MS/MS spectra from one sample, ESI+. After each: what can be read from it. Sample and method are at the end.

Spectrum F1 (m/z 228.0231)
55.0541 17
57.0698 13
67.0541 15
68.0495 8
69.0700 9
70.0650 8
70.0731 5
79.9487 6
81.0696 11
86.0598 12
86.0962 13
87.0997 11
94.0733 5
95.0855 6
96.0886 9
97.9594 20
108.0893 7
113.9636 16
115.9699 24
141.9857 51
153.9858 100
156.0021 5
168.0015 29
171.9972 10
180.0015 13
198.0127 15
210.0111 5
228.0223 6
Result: Losses from the precursor: CH2O to 198.0127, C2H4O2 to 168.0015. Formula: undetermined. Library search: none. Observed at 52 s.

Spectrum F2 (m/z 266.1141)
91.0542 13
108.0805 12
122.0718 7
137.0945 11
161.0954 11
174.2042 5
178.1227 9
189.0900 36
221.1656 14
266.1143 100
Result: Ion formula probably C12H16N3O4+. This ion alone may not settle the call. (p = 0.54). Observed at 169 s.
Assigned peaks: 91.0542: C7H7+; 108.0805: C7H10N+; 122.0718: C6H8N3+; 137.0945: C7H11N3+•; 161.0954: C11H13O+; 178.1227: C11H16NO+ (CN2O3 lost); 266.1143: precursor

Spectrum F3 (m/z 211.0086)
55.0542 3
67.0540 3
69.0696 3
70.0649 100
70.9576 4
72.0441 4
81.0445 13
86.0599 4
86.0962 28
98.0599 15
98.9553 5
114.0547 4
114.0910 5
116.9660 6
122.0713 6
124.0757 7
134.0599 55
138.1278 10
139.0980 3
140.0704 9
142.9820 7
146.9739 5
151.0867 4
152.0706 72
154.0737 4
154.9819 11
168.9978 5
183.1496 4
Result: Formula: undetermined. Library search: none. Observed at 53 s.

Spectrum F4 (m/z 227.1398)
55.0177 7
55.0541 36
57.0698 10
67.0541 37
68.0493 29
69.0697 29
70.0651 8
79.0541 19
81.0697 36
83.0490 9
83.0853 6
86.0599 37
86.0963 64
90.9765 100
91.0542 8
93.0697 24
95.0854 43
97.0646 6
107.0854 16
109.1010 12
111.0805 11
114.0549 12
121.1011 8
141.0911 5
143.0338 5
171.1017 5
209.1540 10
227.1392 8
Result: Ion formula probably C11H19N2O3+. (p = 0.64). Observed at 44 s.
Candidates for C11H18N2O3 [M+H]+, with the chance of each: Amobarbital, CCC1(CCC(C)C)C(=O)N=C(O)NC1=O, p=0.30; pentobarbital, CCCC(C)C1(CC)C(=O)NC(=O)NC1=O, p=0.04; something else, p=0.66
Assigned peaks: 55.0177: C3H3O+; 55.0541: C4H7+; 57.0698: C4H9+; 67.0541: C5H7+; 68.0493: C4H6N+; 69.0697: C5H9+; 70.0651: C4H8N+; 79.0541: C6H7+; 81.0697: C6H9+; 83.0490: C5H7O+; 83.0853: C6H11+; 86.0599: C4H8NO+; 86.0963: C5H12N+; 91.0542: C7H7+; 93.0697: C7H9+; 95.0854: C7H11+; 97.0646: C6H9O+; 107.0854: C8H11+; 109.1010: C8H13+; 111.0805: C7H11O+; 114.0549: C5H8NO2+; 121.1011: C9H13+; 141.0911: C8H13O2+ (C3H6N2O lost); 171.1017: C9H15O3+ (C2H4N2 lost); 227.1392: precursor

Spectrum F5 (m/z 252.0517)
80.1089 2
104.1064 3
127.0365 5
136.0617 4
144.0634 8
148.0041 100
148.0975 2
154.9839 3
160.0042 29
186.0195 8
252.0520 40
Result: [M+Na]+ of C6H15NO6S; best candidate, uncertain: TES, O=S(=O)(O)CCNC(CO)(CO)CO. (p = 0.54). Observed at 50 s.
Candidates for C6H15NO6S [M+Na]+, with the chance of each: TES, O=S(=O)(O)CCNC(CO)(CO)CO, p=0.54; O=S(=O)(O)CCNCC(O)C(O)CO, p=0.13; O=S(=O)(O)CCNCC(O)(CO)CO (in silico), p=0.04; something else, p=0.29
Assigned peaks: 127.0365: C4H8NaO3+; 144.0634: C4H11NNaO3+; 148.0041: C2H7NNaO3S+; 160.0042: C3H7NNaO3S+ (C3H8O3 lost); 252.0520: precursor

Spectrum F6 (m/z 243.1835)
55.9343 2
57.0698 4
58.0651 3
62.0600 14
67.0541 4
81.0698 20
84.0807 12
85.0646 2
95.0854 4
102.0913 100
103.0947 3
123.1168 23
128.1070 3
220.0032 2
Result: Low-mass fragments fit 123.1168 C9H15+, 84.0807 C5H10N+, 81.0698 C6H9+. Formula: undetermined. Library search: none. Observed at 52 s.

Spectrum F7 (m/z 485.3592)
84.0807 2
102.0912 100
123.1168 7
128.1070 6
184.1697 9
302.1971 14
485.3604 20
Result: Likely CC1(C)CC(OC(=O)CCC(=O)OC2CC(C)(C)N(CCO)C(C)(C)C2)CC(C)(C)N1CCO (C26H48N2O6, [M+H]+). (p = 0.72). Observed at 53 s.
Candidates for C26H48N2O6 [M+H]+, with the chance of each: CC1(C)CC(OC(=O)CCC(=O)OC2CC(C)(C)N(CCO)C(C)(C)C2)CC(C)(C)N1CCO, p=0.72; CCON1C(C)(C)CC(OC(=O)CCC(=O)OC2CC(C)(C)N(OCC)C(C)(C)C2)CC1(C)C, p=0.04; something else, p=0.24
Assigned peaks: 102.0912: C5H12NO+; 123.1168: C9H15+; 128.1070: C7H14NO+; 184.1697: C11H22NO+ (*C1CC(C)(C)N(CCO)C(C)(C)C1); 302.1971: C15H28NO5+ (*OC(=O)CCC(=O)OC1CC(C)(C)N(CCO)C(C)(C)C1); 485.3604: precursor

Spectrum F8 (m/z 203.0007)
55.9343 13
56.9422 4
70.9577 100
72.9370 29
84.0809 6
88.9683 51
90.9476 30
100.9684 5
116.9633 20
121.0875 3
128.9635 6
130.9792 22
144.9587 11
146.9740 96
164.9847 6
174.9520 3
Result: Reads as inorganic or metal-containing ion. (p = 0.65). Observed at 80 s.

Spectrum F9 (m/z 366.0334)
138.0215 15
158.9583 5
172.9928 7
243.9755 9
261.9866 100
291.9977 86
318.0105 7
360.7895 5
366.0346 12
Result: Formula: undetermined. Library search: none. Observed at 48 s.

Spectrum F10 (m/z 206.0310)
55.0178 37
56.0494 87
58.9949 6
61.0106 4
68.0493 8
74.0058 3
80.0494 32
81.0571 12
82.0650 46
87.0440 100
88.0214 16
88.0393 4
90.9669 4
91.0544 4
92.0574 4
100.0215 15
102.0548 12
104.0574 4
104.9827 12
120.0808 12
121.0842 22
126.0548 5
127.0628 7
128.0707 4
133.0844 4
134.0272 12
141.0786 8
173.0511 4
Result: Formula candidates: C7H12NO2S2+, score 0.55. If C7H12NO2S2+: peaks explained: 134.0272 C4H8NO2S+, 128.0707 C6H10NO2+, 126.0548 C6H8NO2+, 104.9827 C3H5S2+, 102.0548 C4H8NO2+, 100.0215 C4H6NS+, 90.9669 C2H3S2+, 88.0393 C3H6NO2+, 88.0214 C3H6NS+, 87.0440 C4H7O2+, 82.0650 C5H8N+, 80.0494 C5H6N+, 68.0493 C4H6N+, 58.9949 C2H3S+, 56.0494 C3H6N+, 55.0178 C3H3O+. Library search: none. Observed at 173 s.

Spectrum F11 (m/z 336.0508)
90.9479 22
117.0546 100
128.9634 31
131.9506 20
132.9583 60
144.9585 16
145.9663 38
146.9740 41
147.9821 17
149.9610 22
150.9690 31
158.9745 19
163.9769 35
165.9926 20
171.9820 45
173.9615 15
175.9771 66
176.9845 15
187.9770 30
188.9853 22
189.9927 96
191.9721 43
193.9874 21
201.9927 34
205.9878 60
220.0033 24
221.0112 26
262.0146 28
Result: Reads as inorganic or metal-containing ion. (p = 0.65). Observed at 73 s.

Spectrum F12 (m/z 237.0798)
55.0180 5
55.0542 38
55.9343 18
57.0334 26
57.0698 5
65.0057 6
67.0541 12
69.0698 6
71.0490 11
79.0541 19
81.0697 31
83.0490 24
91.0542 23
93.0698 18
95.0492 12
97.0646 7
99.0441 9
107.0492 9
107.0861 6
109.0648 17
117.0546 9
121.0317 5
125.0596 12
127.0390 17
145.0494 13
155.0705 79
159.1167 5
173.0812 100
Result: Formula candidates: C9H17O5S+, score 0.84. Top candidate: [M+H]+ of C9H16O5S. If C9H17O5S+: assigned ions: 173.0812 C8H13O4+, 155.0705 C8H11O3+, 145.0494 C6H9O4+, 127.0390 C6H7O3+, 125.0596 C7H9O2+, 121.0317 C4H9O2S+, 117.0546 C5H9O3+, 109.0648 C7H9O+, 107.0861 C8H11+, 107.0492 C7H7O+, 99.0441 C5H7O2+, 97.0646 C6H9O+, 95.0492 C6H7O+, 93.0698 C7H9+, 91.0542 C7H7+, 83.0490 C5H7O+, 81.0697 C6H9+, 79.0541 C6H7+, 71.0490 C4H7O+, 69.0698 C5H9+, 67.0541 C5H7+, 65.0057 CH5OS+, 57.0698 C4H9+, 57.0334 C3H5O+, 55.0542 C4H7+, 55.0180 C3H3O+. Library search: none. Observed at 69 s.

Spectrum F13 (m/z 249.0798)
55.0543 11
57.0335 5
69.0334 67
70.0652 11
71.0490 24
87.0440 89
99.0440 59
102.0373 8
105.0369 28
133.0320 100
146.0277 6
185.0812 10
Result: Low-mass fragments fit 99.0440 C5H7O2+, 87.0440 C4H7O2+, 71.0490 C4H7O+, 70.0652 C4H8N+, 69.0334 C4H5O+, 55.0543 C4H7+. Formula: undetermined. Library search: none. Observed at 139 s.

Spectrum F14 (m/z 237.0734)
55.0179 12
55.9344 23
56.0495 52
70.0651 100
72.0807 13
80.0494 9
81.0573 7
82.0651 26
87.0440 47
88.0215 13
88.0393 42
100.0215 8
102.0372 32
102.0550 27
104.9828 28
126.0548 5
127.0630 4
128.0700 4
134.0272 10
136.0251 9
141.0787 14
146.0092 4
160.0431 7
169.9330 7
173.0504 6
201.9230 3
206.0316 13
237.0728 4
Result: Losses from the precursor: CH5N to 206.0316. Low-mass fragments fit 126.0548 C6H8NO2+, 102.0550 C4H8NO2+, 88.0393 C3H6NO2+, 87.0440 C4H7O2+, 82.0651 C5H8N+, 80.0494 C5H6N+, 72.0807 C4H10N+, 70.0651 C4H8N+, 56.0495 C3H6N+, 55.0179 C3H3O+. Formula candidates: C8H17N2O2S2+, score 0.23. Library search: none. Observed at 170 s.

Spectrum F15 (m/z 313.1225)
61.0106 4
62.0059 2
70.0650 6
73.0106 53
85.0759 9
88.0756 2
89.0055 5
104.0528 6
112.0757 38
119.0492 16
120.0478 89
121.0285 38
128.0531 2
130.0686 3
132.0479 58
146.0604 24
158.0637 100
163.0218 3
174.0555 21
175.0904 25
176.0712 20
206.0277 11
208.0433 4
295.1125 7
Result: Likely formula C14H20N2O4S ([M+H]+, ion C14H21N2O4S+). (p = 0.78). Observed at 175 s.
Assigned peaks: 70.0650: C4H8N+; 73.0106: C3H5S+; 85.0759: C4H9N2+; 89.0055: C3H5OS+; 104.0528: C4H10NS+; 112.0757: C6H10NO+; 119.0492: C8H7O+; 120.0478: C4H10NOS+; 121.0285: C7H5O2+; 132.0479: C5H10NOS+; 146.0604: C9H8NO+; 158.0637: C7H12NOS+; 174.0555: C10H8NO2+; 175.0904: C7H15N2OS+; 176.0712: C10H10NO2+

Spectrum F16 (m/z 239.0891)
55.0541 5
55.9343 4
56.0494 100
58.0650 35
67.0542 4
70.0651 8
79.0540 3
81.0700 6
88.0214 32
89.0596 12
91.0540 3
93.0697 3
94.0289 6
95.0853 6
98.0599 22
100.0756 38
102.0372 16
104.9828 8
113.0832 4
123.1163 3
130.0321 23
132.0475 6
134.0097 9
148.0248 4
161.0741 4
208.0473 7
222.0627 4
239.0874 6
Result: Ion formula probably C10H16NaO5+. This ion alone may not settle the call. Much of the strong signal is not assigned to this ion. Observed at 119 s.

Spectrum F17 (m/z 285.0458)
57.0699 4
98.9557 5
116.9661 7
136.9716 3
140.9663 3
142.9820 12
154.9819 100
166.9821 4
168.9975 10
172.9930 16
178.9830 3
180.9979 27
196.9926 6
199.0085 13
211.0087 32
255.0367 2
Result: Formula candidates: C8H13O11+, score 0.87. Top candidate: [M+H]+ of C8H12O11. If C8H13O11+: fragments: 211.0087 C5H7O9+, 199.0085 C4H7O9+, 196.9926 C4H5O9+, 180.9979 C4H5O8+, 172.9930 C2H5O9+, 168.9975 C3H5O8+, 154.9819 C2H3O8+, 142.9820 CH3O8+, 57.0699 C4H9+. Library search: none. Observed at 72 s.

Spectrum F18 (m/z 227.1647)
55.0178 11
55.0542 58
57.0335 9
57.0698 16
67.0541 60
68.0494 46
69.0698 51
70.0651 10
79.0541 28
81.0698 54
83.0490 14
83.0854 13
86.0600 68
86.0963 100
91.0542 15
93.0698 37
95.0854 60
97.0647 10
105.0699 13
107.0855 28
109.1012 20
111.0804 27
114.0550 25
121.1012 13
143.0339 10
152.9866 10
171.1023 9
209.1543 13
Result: Losses from the precursor: H2O to 209.1543. Low-mass fragments fit 121.1012 C9H13+, 111.0804 C7H11O+, 109.1012 C8H13+, 107.0855 C8H11+, 97.0647 C6H9O+, 95.0854 C7H11+, 93.0698 C7H9+, 83.0854 C6H11+, 83.0490 C5H7O+, 81.0698 C6H9+, 79.0541 C6H7+, 69.0698 C5H9+, 67.0541 C5H7+, 57.0698 C4H9+, 57.0335 C3H5O+, 55.0542 C4H7+, 55.0178 C3H3O+. Formula: undetermined. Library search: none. Observed at 68 s.

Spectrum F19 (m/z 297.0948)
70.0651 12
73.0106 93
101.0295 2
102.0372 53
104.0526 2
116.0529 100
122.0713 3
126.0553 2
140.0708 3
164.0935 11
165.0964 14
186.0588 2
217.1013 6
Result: [M+H]+ of C10H20N2O4S2; a weak lead is Penicillamine disulfide, CC(C)(SSC(C)(C)C(N)C(=O)O)C(N)C(=O)O or something close to it. (p = 0.63). Observed at 133 s.
Candidates for C10H20N2O4S2 [M+H]+, with the chance of each: Penicillamine disulfide, CC(C)(SSC(C)(C)C(N)C(=O)O)C(N)C(=O)O, p=0.43; something else, p=0.57
Assigned peaks: 70.0651: C4H8N+; 73.0106: C3H5S+; 102.0372: C4H8NS+; 116.0529: C5H10NS+; 164.0935: C9H12N2O+•; 217.1013: C9H17N2O2S+ (CH4O2S lost)

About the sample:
Organism or sample type: Streptomyces coelicolor
Instrument: Orbitrap ID-X
Sample: method: Orbitrap ID-X LC-MS/MS; extract: ethyl acetate
Title: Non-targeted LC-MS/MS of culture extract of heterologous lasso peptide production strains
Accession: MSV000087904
